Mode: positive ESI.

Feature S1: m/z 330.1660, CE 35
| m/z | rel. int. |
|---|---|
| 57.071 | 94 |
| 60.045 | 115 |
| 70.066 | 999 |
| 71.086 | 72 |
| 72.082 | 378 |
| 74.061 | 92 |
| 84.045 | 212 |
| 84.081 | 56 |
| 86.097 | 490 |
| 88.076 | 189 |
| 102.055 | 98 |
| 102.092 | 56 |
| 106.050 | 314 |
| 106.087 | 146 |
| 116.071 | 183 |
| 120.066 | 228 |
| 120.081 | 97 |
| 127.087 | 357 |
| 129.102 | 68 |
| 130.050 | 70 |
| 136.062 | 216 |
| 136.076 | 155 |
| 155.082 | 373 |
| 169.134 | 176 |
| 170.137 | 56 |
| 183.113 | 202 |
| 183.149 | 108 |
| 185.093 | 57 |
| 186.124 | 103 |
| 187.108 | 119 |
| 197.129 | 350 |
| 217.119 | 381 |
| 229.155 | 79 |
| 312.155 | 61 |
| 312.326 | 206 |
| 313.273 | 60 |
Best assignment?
Tentative composition C14H24N3O6+. (p = 0.73) The spectrum may be mixed. RT = 2.2 min.
Peak assignments: 229.155: C11H21N2O3+ (loss of C3H3NO3) | 217.119: C9H17N2O4+ (loss of C5H7NO2) | 197.129: C10H17N2O2+ (loss of C4H7NO4) | 187.108: C8H15N2O3+ (loss of C6H9NO3) | 186.124: C8H16N3O2+ (loss of C6H8O4) | 185.093: C8H13N2O3+ (loss of C6H11NO3) | 183.149: C10H19N2O+ (loss of C4H5NO5) | 183.113: C9H15N2O2+ (loss of C5H9NO4) | 169.134: C9H17N2O+ (loss of C5H7NO5) | 155.082: C7H11N2O2+ (loss of C7H13NO4) | 136.076: C8H10NO+ (loss of C6H14N2O5) | 136.062: C4H10NO4+ (loss of C10H14N2O2) | 130.050: C5H8NO3+ | 129.102: C6H13N2O+ | 127.087: C6H11N2O+ | 120.081: C8H10N+ | 120.066: C4H10NO3+ | 116.071: C5H10NO2+ | 106.087: C4H12NO2+ | 106.050: C3H8NO3+ | 102.092: C5H12NO+ | 102.055: C4H8NO2+ | 88.076: C4H10NO+ | 86.097: C5H12N+ | 84.081: C5H10N+ | 84.045: C4H6NO+ | 74.061: C3H8NO+ | 72.082: C4H10N+ | 71.086: C5H11+ | 70.066: C4H8N+ | 60.045: C2H6NO+ | 57.071: C4H9+

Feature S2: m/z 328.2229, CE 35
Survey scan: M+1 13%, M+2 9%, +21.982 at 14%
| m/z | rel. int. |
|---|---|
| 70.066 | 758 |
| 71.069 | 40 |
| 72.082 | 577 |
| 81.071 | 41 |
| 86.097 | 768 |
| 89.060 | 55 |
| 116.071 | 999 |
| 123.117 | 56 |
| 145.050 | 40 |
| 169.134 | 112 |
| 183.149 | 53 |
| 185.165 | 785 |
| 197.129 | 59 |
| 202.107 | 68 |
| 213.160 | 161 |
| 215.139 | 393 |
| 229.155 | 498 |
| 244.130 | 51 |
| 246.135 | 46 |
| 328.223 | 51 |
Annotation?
[M+H]+ of C16H29N3O4; a weak lead is Leu-Val-Pro, CC(C)CC(N)C(=O)NC(C(=O)N1CCCC1C(=O)O)C(C)C or something close to it. Class: Carboxylic acids and derivatives. (p = 0.51). RT = 2.1 min.
Chance of each structure for C16H29N3O4 [M+H]+: Ile-Val-Pro, CCC(C)C(N)C(=O)NC(C(=O)N1CCCC1C(=O)O)C(C)C (0.14) | Leu-Val-Pro, CC(C)CC(N)C(=O)NC(C(=O)N1CCCC1C(=O)O)C(C)C (0.06) | Val-Ile-Pro, CCC(C)C(NC(=O)C(N)C(C)C)C(=O)N1CCCC1C(=O)O (0.06) | other (0.74)
Peak assignments: 328.223: C16H30N3O4+ precursor | 244.130: C10H18N3O4+ (loss of C6H12) | 229.155: C11H21N2O3+ (loss of C5H9NO) | 215.139: C10H19N2O3+ (loss of C6H11NO) | 213.160: C11H21N2O2+ (loss of C5H9NO2) | 202.107: C9H16NO4+ (loss of C7H14N2) | 197.129: C10H17N2O2+ (loss of C6H13NO2) | 185.165: C10H21N2O+ (loss of C6H9NO3) | 183.149: C10H19N2O+ (loss of C6H11NO3) | 169.134: C9H17N2O+ (loss of C7H13NO3) | 145.050: C6H9O4+ (loss of C10H21N3) | 123.117: C9H15+ | 116.071: C5H10NO2+ | 86.097: C5H12N+ | 81.071: C6H9+ | 72.082: C4H10N+ | 70.066: C4H8N+

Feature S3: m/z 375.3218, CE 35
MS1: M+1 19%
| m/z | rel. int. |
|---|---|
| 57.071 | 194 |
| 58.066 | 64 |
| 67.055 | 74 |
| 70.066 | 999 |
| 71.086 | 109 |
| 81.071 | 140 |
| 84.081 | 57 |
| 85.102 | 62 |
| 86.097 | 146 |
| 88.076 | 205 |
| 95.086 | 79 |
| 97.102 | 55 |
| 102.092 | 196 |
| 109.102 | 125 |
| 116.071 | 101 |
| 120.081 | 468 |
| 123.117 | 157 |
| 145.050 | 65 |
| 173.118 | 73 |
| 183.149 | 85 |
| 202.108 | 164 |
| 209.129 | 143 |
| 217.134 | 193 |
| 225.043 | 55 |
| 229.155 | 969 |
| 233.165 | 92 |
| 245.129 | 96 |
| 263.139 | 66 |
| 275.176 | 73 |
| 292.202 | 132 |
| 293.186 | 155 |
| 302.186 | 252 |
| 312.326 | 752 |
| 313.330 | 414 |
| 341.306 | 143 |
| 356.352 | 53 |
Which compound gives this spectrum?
Tentative composition C20H43N2O4+. The call may need more than this one scan. RT = 2.1 min

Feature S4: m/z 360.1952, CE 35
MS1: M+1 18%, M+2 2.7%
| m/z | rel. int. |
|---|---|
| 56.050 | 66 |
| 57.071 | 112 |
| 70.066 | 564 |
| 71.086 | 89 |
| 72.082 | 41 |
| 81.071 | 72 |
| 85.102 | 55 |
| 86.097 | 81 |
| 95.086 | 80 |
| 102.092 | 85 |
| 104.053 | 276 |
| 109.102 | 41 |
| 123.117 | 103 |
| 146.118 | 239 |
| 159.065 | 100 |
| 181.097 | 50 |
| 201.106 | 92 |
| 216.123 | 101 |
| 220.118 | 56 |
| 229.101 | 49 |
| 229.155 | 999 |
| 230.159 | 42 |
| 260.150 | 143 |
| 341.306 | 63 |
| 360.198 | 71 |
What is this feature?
C16H30N3O4S+; most likely C16H29N3O4S as [M+H]+. No structure assigned. (p = 0.83). RT = 2.1 min.
Chance of each structure for C16H29N3O4S [M+H]+: Met-Pro-Leu, CSCCC(N)C(=O)N1CCCC1C(=O)NC(CC(C)C)C(=O)O (0.20) | Met-Pro-Ile, CCC(C)C(NC(=O)C1CCCN1C(=O)C(N)CCSC)C(=O)O (0.17) | other (0.63)
Peak assignments: 360.198: C16H30N3O4S+ precursor | 229.155: C11H21N2O3+ (loss of C5H9NOS) | 229.101: C10H17N2O2S+ (loss of C6H13NO2) | 216.123: C10H18NO4+ (loss of C6H12N2S) | 201.106: C9H17N2OS+ (loss of C7H13NO3) | 181.097: C9H13N2O2+ (loss of C7H17NO2S) | 159.065: C7H11O4+ | 146.118: C7H16NO2+ | 123.117: C9H15+ | 109.102: C8H13+ | 104.053: C4H10NS+ | 102.092: C5H12NO+ | 95.086: C7H11+ | 86.097: C5H12N+ | 85.102: C6H13+ | 81.071: C6H9+ | 72.082: C4H10N+ | 71.086: C5H11+ | 70.066: C4H8N+ | 57.071: C4H9+ | 56.050: C3H6N+

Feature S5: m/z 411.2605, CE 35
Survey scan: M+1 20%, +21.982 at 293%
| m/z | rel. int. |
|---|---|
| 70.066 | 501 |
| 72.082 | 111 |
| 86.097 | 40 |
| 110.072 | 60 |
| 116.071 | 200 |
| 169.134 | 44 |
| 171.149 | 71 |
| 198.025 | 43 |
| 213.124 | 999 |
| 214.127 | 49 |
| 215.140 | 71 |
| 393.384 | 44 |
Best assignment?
[M+H]+ of C20H34N4O5; a weak lead is CC(C)C(N)C(=O)NC(C(=O)N1CCCC1C(=O)N1CCCC1C(=O)O)C(C)C or something close to it. Class: Polypeptides. (p = 0.53). RT = 2.1 min.
Chance of each structure for C20H34N4O5 [M+H]+: CC(C)C(N)C(=O)NC(C(=O)N1CCCC1C(=O)N1CCCC1C(=O)O)C(C)C (0.43) | other (0.57)
Peak assignments: 215.140: C10H19N2O3+ (loss of C10H16N2O2) | 213.124: C10H17N2O3+ (loss of C10H18N2O2) | 171.149: C9H19N2O+ | 169.134: C9H17N2O+ | 116.071: C5H10NO2+ | 110.072: C5H8N3+ | 86.097: C5H12N+ | 72.082: C4H10N+ | 70.066: C4H8N+

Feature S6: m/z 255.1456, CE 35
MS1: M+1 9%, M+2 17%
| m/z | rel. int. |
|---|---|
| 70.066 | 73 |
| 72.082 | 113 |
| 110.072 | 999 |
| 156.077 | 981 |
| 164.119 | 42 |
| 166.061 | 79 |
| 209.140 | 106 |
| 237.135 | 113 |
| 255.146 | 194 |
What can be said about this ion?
[M+H]+ of C11H18N4O3; a weak lead is valylhistidine, CC(C)C(N)C(=O)NC(Cc1cnc[nH]1)C(=O)O or something close to it. Class: Carboxylic acids and derivatives. (p = 0.52). RT = 2.2 min.
Chance of each structure for C11H18N4O3 [M+H]+: valylhistidine, CC(C)C(N)C(=O)NC(Cc1cnc[nH]1)C(=O)O (0.41) | other (0.59)
Peak assignments: 255.146: C11H19N4O3+ precursor | 237.135: C11H17N4O2+ (loss of H2O) | 209.140: C10H17N4O+ (loss of CH2O2) | 166.061: C7H8N3O2+ (loss of C4H11NO) | 164.119: C9H14N3+ (loss of C2H5NO3) | 156.077: C6H10N3O2+ (loss of C5H9NO) | 110.072: C5H8N3+ (loss of C6H11NO3) | 72.082: C4H10N+ (loss of C7H9N3O3) | 70.066: C4H8N+ (loss of C7H11N3O3)

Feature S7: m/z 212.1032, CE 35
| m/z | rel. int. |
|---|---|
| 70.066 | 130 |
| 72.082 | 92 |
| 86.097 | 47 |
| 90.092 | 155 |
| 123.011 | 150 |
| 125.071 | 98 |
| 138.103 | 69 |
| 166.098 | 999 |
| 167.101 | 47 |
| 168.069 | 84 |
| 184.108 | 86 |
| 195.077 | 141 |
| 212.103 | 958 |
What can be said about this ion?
Tentative formulas, best first: C9H14N3O3+ (76% of fragment height). Top candidate: [M+H]+ of C9H13N3O3. If C9H14N3O3+: main product ions: 195.077 C9H11N2O3+, 184.108 C8H14N3O2+, 166.098 C8H12N3O+, 138.103 C7H12N3+, 125.071 C6H9N2O+, 86.097 C5H12N+, 72.082 C4H10N+, 70.066 C4H8N+. Precursor loses CH2O2 to 166.098. The spectrum may be mixed. RT = 2.2 min

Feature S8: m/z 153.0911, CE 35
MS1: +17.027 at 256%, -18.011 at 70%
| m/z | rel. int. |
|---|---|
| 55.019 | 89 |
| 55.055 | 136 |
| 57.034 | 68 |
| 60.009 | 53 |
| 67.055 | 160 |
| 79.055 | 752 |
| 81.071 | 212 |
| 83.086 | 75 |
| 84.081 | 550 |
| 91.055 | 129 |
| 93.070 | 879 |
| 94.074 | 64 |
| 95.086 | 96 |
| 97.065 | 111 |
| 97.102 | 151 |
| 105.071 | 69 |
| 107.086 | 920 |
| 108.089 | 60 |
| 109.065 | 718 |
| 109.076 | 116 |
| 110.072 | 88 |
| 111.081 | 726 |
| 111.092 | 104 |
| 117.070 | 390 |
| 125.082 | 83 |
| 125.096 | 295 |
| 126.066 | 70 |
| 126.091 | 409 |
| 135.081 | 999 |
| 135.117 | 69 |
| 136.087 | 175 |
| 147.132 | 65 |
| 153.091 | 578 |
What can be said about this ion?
Precursor loses H2O to 135.081, C2H2O to 111.081, CH2O2 to 107.086, C2H4O2 to 93.070. Low-mass fragments fit 136.087 C7H10N3+, 135.081 C9H11O+, 126.066 C5H8N3O+, 125.096 C8H13O+, 111.092 C6H11N2+, 111.081 C7H11O+, 110.072 C5H8N3+, 109.076 C6H9N2+, 109.065 C7H9O+, 107.086 C8H11+, 105.071 C8H9+, 97.102 C7H13+, 97.065 C6H9O+, 95.086 C7H11+, 93.070 C7H9+, 91.055 C7H7+, 84.081 C5H10N+, 83.086 C6H11+, 81.071 C6H9+, 79.055 C6H7+, 67.055 C5H7+. Often a marker: 84.081 (lysine or pipecolate immonium); isomers are possible. RT = 2.1 min

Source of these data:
Source: Bacteroides thetaiotaomicron
MS platform: Thermo Q-Exactive HF
Preparation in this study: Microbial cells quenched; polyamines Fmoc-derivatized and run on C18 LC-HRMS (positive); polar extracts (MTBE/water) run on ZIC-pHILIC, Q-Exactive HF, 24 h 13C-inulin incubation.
Time: 24 h
Material: microbial cells
Treatment: 13C-labelled inulin tracer
Strain: ATCC 29148
Method: HILIC-HRMS
Dataset: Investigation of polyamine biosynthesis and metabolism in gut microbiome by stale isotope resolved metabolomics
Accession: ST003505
